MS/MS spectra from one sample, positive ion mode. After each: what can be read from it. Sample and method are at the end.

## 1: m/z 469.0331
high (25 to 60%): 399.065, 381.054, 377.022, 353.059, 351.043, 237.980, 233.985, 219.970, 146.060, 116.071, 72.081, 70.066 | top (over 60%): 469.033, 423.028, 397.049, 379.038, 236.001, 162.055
Neutral losses: CH2O2 to 423.028. Small ions: 116.071 C5H10NO2+, 72.081 C4H10N+, 70.066 C4H8N+. RT 1.9 min.

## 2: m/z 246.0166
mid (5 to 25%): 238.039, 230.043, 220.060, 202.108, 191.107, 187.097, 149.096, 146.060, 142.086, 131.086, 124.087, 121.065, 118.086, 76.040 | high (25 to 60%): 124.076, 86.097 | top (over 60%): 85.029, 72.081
Small ions: 85.029 C4H5O2+, 76.040 C2H6NO2+. RT 1.9 min.

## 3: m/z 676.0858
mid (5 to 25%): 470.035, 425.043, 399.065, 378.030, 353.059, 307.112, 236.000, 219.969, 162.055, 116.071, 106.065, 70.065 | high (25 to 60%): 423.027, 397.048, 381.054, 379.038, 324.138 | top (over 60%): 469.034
Small ions: 116.071 C5H10NO2+, 106.065 C7H8N+, 70.065 C4H8N+. RT 1.9 min.

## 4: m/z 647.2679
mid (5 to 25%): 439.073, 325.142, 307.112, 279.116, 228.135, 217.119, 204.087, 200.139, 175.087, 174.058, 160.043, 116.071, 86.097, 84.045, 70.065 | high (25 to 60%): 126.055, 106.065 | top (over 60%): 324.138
Ion formula probably C30H43N6O6S2+. This scan alone may not settle the call. RT 1.9 min.

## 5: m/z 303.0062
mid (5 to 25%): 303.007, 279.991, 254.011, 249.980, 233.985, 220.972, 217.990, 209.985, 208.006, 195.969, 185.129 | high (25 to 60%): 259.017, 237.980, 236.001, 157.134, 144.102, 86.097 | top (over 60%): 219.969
Neutral losses: CO2 to 259.017. Small ions: 86.097 C5H12N+. RT 1.9 min.

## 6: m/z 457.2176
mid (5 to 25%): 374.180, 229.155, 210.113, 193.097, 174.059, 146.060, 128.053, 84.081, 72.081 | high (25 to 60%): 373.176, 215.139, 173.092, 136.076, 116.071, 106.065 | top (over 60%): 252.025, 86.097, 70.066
C21H33N2O9+; most likely C21H32N2O9 as [M+H]+. No structure assigned. This scan alone may not settle the call. RT 1.9 min.

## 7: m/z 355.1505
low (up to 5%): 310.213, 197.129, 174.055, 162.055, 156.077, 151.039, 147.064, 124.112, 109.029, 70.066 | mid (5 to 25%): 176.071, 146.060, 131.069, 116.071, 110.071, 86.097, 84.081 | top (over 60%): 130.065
C16H23N2O7+; most likely C16H19NO7 as [M+NH4]+. No structure assigned. Class: Indoles and derivatives. RT 1.9 min.
Ranked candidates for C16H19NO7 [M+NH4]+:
  1-DL-(Indole-3-acetyl)-myo-inositol, O=C(Cc1c[nH]c2ccccc12)OC1C(O)C(O)C(O)C(O)C1O (35%)
  (2,3,4,5,6-pentahydroxycyclohexyl) 2-(1H-indol-2-yl)acetate, O=C(Cc1cc2ccccc2[nH]1)OC1C(O)C(O)C(O)C(O)C1O (3%)
  other (62%)

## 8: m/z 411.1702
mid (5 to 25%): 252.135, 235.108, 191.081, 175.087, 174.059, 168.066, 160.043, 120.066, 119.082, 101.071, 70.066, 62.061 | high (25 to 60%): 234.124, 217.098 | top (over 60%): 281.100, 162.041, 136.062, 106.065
Small ions: 168.066 C8H10NO3+, 162.041 C6H4N5O+, 136.062 C5H6N5+, 120.066 C4H10NO3+, 106.065 C7H8N+, 101.071 C4H9N2O+, 70.066 C4H8N+, 62.061 C2H8NO+. RT 2.0 min.

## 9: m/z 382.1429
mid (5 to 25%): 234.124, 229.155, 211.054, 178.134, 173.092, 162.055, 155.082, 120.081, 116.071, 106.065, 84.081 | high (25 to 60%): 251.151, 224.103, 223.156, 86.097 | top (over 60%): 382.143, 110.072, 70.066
Ion formula probably C17H24N3O5S+. This scan alone may not settle the call. RT 2.0 min.

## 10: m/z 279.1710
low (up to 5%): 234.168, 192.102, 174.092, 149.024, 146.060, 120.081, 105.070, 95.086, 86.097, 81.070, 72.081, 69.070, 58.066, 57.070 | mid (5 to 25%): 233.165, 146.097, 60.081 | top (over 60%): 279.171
Neutral losses: CH2O2 to 233.165. C15H23N2O3+; most likely C15H23N2O3 as [M]+. No structure assigned. Class: Carboxylic acids and derivatives. RT 2.0 min.
Ranked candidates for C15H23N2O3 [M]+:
  CC(C(=O)NC(Cc1ccccc1)C(=O)O)[N+](C)(C)C (in silico) (16%)
  other (84%)

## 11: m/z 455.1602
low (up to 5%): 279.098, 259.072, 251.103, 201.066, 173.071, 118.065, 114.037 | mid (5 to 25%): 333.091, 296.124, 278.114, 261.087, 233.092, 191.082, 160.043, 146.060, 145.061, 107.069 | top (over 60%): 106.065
C19H27N4O7S+; most likely C19H26N4O7S as [M+H]+. No structure assigned. RT 2.0 min.
Ranked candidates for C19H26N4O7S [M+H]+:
  CC1(C)SC(C(NC(=O)C(N)c2ccccc2)C(=O)NC(CO)C(=O)O)NC1C(=O)O (in silico) (18%)
  other (82%)

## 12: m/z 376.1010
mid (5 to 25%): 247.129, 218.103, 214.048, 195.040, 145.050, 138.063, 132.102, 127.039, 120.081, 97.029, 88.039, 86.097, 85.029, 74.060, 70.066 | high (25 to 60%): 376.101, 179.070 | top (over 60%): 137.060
Neutral losses: C6H10O5 to 214.048. Ion formula probably C16H19NNaO8+. This ion alone may not settle the call. RT 2.0 min.

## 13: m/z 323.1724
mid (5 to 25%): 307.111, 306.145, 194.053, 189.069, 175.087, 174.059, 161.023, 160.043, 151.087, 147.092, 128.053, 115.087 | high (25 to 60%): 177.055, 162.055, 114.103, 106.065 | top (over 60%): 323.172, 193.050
Neutral losses: NH3 to 306.145. Ion formula probably C15H23N4O4+. RT 2.0 min.

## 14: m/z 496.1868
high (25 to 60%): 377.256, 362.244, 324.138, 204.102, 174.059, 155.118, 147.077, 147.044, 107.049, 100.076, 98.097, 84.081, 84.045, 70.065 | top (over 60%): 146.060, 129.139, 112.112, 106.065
Ion formula probably C21H30N5O7S+. This ion alone may not settle the call. RT 2.0 min.

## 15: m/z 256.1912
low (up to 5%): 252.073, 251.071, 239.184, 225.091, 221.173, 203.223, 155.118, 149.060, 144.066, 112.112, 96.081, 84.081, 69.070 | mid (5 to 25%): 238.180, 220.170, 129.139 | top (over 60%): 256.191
Neutral losses: H2O to 238.180, 2 H2O to 220.170. Ion formula probably C14H26NO3+. RT 2.0 min.

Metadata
Source: Mus musculus
Instrument: Q Exactive
Sample: material: feces; method: C18 positive mode DDA Q Exactive
Title: Maternal Infant Mouse Antibiotics
Accession: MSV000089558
